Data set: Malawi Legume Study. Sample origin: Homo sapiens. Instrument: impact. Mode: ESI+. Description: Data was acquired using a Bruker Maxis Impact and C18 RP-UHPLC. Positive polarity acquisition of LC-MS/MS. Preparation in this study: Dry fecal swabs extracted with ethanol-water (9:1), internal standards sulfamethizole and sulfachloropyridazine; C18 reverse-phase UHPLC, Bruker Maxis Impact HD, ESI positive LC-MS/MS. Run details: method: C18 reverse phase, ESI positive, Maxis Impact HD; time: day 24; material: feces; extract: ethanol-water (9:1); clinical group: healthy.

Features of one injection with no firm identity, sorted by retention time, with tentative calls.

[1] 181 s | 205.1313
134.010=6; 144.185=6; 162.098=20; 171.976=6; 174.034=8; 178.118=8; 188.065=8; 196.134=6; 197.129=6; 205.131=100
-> Composition C10H18N2NaO+; not identified further. This scan alone may not settle the call.

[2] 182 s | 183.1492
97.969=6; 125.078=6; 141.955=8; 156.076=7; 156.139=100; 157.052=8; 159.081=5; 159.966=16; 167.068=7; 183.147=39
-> C10H19N2O+; most likely C10H18N2O as [M+H]+. No structure assigned. This scan alone may not settle the call.
Peaks:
  156.139 C9H18NO+
  183.147 C10H19N2O+ precursor

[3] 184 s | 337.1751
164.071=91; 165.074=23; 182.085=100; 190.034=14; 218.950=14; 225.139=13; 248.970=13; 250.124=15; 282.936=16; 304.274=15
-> C17H25N2O5+; most likely C17H24N2O5 as [M+H]+. No structure assigned. This scan alone may not settle the call.
Peaks:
  164.071 C9H10NO2+
  225.139 C15H17N2+

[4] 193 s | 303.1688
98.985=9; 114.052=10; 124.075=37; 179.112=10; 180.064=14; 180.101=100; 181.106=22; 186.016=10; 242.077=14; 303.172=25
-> C17H23N2O3+; most likely C17H22N2O3 as [M+H]+. No structure assigned. This scan alone may not settle the call.
Peaks:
  124.075 C7H10NO+
  180.101 C10H14NO2+
  303.172 C17H23N2O3+ precursor

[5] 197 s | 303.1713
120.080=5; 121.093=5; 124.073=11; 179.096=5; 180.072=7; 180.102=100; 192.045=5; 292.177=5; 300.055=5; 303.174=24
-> Tentative composition C17H23N2O3+.
Peaks:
  120.080 C8H10N+
  180.102 C10H14NO2+
  303.174 C17H23N2O3+ precursor

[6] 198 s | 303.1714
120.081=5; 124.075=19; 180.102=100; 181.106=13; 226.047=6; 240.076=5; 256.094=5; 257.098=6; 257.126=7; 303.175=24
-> C17H23N2O3+; most likely C17H22N2O3 as [M+H]+. No structure assigned.
Peaks:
  120.081 C8H10N+
  124.075 C7H10NO+
  180.102 C10H14NO2+

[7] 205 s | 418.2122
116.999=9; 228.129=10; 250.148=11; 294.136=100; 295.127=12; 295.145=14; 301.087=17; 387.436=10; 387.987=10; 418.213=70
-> Tentative composition C25H28N3O3+. This scan alone may not settle the call.
Peaks:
  295.145 C18H19N2O2+
  301.087 C20H13O3+
  418.213 C25H28N3O3+ precursor

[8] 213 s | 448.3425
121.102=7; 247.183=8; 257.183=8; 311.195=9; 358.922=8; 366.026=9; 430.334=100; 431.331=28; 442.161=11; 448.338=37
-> Tentative composition C27H46NO4+.
Peaks:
  121.102 C9H13+
  430.334 C27H44NO3+
  448.338 C27H46NO4+ precursor

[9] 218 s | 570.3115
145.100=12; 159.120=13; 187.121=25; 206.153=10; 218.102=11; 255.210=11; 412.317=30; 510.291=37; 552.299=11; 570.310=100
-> C29H48NO8S+; most likely C29H47NO8S as [M+H]+. No structure assigned. Likely class: Steroids and steroid derivatives. This scan alone may not settle the call.
Peaks:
  145.100 C11H13+
  159.120 C9H19S+
  206.153 C13H20NO+
  218.102 C9H16NO5+
  255.210 C19H27+
  510.291 C27H44NO6S+
  552.299 C29H46NO7S+
  570.310 C29H48NO8S+ precursor

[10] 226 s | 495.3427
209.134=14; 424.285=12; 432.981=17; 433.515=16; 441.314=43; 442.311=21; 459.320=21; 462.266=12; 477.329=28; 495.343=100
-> Neutral losses: H2O to 477.329, 2 H2O to 459.320. Ranked ion formulas (unconfirmed): C27H47N2O6+, score 0.41.

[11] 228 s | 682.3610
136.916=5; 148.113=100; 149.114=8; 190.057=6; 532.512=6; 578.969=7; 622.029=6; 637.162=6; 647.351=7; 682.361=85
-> Tentative composition C39H48N5O6+.
Peaks:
  148.113 C10H14N+
  682.361 C39H48N5O6+ precursor

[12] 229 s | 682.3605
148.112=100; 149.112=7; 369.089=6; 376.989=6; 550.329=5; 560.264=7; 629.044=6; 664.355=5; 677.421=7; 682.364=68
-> Tentative composition C39H48N5O6+.
Peaks:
  148.112 C10H14N+
  664.355 C39H46N5O5+
  682.364 C39H48N5O6+ precursor

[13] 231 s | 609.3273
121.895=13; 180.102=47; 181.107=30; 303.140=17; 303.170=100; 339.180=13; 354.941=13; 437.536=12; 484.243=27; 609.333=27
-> Tentative composition C33H45N4O7+. This scan alone may not settle the call.
Peaks:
  180.102 C10H14NO2+
  303.140 C21H19O2+
  303.170 C17H23N2O3+
  484.243 C26H34N3O6+
  609.333 C33H45N4O7+ precursor
Possible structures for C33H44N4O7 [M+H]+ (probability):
  CCC1=C(C)C(Cc2[nH]c(Cc3[nH]c(CC4NC(=O)C(C)=C4CCO)c(C)c3CCC(=O)O)c(CCC(=O)O)c2C)NC1=O (0.12)
  something else (0.88)

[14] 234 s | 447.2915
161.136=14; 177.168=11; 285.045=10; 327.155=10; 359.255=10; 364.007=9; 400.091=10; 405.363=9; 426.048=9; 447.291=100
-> Tentative composition C21H44NaO8+. This ion alone may not settle the call.

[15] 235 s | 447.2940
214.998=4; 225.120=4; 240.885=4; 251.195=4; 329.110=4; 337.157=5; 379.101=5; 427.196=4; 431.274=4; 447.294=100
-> Tentative composition C21H44NaO8+. This ion alone may not settle the call.

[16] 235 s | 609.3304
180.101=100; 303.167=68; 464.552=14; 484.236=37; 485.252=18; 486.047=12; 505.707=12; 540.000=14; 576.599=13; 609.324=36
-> Tentative composition C33H45N4O7+. This scan alone may not settle the call.
Peaks:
  180.101 C10H14NO2+
  303.167 C12H23N4O5+
  485.252 C28H37O7+
  609.324 C33H45N4O7+ precursor

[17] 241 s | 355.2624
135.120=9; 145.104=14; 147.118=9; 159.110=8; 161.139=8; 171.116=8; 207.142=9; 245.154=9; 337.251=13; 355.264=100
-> Tentative composition C24H35O2+.

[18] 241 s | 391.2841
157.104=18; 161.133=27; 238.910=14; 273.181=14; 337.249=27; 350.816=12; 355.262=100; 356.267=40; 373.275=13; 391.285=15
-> Composition C24H39O4+; not identified further.

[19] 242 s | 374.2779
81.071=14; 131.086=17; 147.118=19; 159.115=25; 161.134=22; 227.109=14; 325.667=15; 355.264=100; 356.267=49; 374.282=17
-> Low-mass fragments fit 131.086 C10H11+, 81.071 C6H9+. Ranked ion formulas (unconfirmed): C22H36N3O2+, score 0.23.

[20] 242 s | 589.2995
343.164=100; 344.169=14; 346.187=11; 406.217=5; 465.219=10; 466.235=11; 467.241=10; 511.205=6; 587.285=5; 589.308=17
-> [M+H]+ of C33H40N4O6, probably C=CC1=C(C)C(CC2=NC(=Cc3[nH]c(CC4NC(=O)C(C)=C4CC)c(C)c3CCC(=O)O)C(CCC(=O)O)=C2C)NC1=O.
Peaks:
  406.217 C29H28NO+
  465.219 C30H29N2O3+
  589.308 C33H41N4O6+ precursor
Possible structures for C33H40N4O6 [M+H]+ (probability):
  C=CC1=C(C)C(CC2=NC(=Cc3[nH]c(CC4NC(=O)C(C)=C4CC)c(C)c3CCC(=O)O)C(CCC(=O)O)=C2C)NC1=O (0.70)
  something else (0.30)

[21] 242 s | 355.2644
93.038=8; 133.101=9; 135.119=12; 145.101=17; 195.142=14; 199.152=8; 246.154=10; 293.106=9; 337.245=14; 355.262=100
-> Tentative composition C24H35O2+.

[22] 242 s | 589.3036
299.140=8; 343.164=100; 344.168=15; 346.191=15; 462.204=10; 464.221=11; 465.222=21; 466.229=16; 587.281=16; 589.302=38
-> C33H41N4O6+; most likely C33H40N4O6 as [M+H]+. No structure assigned. Likely class: Tetrapyrroles and derivatives.
Peaks:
  299.140 C17H19N2O3+
  346.191 C22H24N3O+
  589.302 C33H41N4O6+ precursor
Possible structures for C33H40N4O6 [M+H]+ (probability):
  C=CC1=C(C)C(CC2=NC(=Cc3[nH]c(CC4NC(=O)C(C)=C4CC)c(C)c3CCC(=O)O)C(CCC(=O)O)=C2C)NC1=O (0.39)
  C=CC1=C(C)C(=O)NC1CC1=NC(=Cc2[nH]c(CC3NC(=O)C(CC)=C3C)c(C)c2CCC(=O)O)C(CCC(=O)O)=C1C (0.10)
  something else (0.51)

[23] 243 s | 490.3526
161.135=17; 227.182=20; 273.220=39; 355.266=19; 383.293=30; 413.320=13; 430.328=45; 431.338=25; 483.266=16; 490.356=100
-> Tentative composition C29H48NO5+.

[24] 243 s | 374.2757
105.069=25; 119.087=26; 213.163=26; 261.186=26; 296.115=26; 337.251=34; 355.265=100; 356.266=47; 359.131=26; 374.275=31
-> Not annotated.

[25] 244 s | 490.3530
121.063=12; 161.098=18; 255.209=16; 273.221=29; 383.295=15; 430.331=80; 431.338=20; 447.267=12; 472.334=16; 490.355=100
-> Tentative composition C29H48NO5+.
Peaks:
  255.209 C19H27+
  273.221 C19H29O+
  383.295 C26H39O2+
  430.331 C27H44NO3+
  490.355 C29H48NO5+ precursor

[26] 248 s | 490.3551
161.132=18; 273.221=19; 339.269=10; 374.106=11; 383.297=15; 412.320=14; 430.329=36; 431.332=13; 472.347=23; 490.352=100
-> Tentative composition C29H48NO5+.

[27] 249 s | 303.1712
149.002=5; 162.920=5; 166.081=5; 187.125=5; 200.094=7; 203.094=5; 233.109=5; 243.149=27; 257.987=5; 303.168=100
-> Composition C17H23N2O3+; not identified further. This scan alone may not settle the call.

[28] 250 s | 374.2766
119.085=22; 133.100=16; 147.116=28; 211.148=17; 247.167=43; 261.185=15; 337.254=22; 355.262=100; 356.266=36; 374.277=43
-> Low-mass fragments fit 119.085 C9H11+.

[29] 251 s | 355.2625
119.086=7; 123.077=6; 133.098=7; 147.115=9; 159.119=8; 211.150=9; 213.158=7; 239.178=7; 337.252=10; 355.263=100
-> Tentative composition C24H35O2+.

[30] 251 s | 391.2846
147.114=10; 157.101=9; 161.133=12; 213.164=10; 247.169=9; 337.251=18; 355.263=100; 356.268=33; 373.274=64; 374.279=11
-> [M+H-H2O]+ of C24H40O5; probably cholic acid, CC(CCC(=O)O)C1CCC2C3C(O)CC4CC(O)CCC4(C)C3CC(O)C12C or a near isomer.
Peaks:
  157.101 C12H13+
  161.133 C12H17+
  213.164 C16H21+
  247.169 C16H23O2+
  337.251 C24H33O+
  355.263 C24H35O2+
  373.274 C24H37O3+
Possible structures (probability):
  cholic acid, CC(CCC(=O)O)C1CCC2C3C(O)CC4CC(O)CCC4(C)C3CC(O)C12C as [M+H-H2O]+ (0.35)
  CC(CCC(=O)O)C1CCC2C3CCC4CC(O)CCC4(C)C34OC4CC12C as [M+H]+ (0.04)
  3beta-Hydroxy-11-oxo-5beta-cholan-24-oic Acid, CC(CCC(=O)O)C1CCC2C3CCC4CC(O)CCC4(C)C3C(=O)CC12C as [M+H]+ (0.04)
  CC(CCC(=O)O)C1CCC2C3C(O)CC4CC(O)CCC4(C)C3C(O)CC12C as [M+H-H2O]+ (0.04)
  3alpha,12alpha,15alpha-Trihydroxy-5beta-cholan-24-oic Acid, CC(CCC(=O)O)C1CC(O)C2C3CCC4CC(O)CCC4(C)C3CC(O)C12C as [M+H-H2O]+ (0.04)
  something else (0.49)

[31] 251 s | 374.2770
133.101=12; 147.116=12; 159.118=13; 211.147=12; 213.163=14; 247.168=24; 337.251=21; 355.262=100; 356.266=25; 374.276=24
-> Low-mass fragments fit 133.101 C10H13+.

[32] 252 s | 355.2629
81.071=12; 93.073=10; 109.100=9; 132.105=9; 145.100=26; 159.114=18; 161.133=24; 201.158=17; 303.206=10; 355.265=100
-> Composition C24H35O2+; not identified further.

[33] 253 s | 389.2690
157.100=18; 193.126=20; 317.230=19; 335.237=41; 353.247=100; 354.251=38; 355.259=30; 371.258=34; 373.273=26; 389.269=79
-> [M+H-H2O]+ of C24H38O5; best candidate, uncertain: 7-Ketodeoxycholic acid, CC(CCC(=O)O)C1CCC2C3C(=O)CC4CC(O)CCC4(C)C3CC(O)C12C.
Peaks:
  157.100 C12H13+
  335.237 C24H31O+
  353.247 C24H33O2+
  371.258 C24H35O3+
  389.269 C24H37O4+ precursor
Possible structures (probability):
  7-Ketodeoxycholic acid, CC(CCC(=O)O)C1CCC2C3C(=O)CC4CC(O)CCC4(C)C3CC(O)C12C as [M+H-H2O]+ (0.67)
  CC(CCC(=O)O)C1CCC2C3=CCC4CC(O)CCC4(C)C3=CC(O)C21C as [M+H]+ (0.04)
  something else (0.29)

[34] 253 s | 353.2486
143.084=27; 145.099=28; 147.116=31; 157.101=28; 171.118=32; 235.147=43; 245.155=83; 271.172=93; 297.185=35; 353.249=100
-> Tentative composition C24H33O2+. May be an in-source fragment.
Peaks:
  147.116 C11H15+
  157.101 C12H13+
  171.118 C13H15+
  235.147 C18H19+
  245.155 C16H21O2+
  271.172 C18H23O2+
  297.185 C20H25O2+
  353.249 C24H33O2+ precursor
